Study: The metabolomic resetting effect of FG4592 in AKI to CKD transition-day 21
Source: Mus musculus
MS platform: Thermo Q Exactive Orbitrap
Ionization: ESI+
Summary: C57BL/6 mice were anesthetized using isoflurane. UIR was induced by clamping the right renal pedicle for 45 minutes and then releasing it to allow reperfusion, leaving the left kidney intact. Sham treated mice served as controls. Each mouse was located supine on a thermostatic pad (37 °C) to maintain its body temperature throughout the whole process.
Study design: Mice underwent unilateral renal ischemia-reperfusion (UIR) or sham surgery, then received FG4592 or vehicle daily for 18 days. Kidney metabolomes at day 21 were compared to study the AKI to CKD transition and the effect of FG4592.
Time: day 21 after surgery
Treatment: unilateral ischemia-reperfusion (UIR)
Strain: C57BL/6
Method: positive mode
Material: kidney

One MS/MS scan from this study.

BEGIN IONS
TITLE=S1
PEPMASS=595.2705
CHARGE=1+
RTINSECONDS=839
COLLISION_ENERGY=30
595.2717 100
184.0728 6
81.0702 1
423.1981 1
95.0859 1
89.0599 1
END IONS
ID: Small ions: 95.0859 C7H11+, 89.0599 C4H9O2+, 81.0702 C6H9+. Tentative formulas, best first: C36H40N2O4P+, score 0.12. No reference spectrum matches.
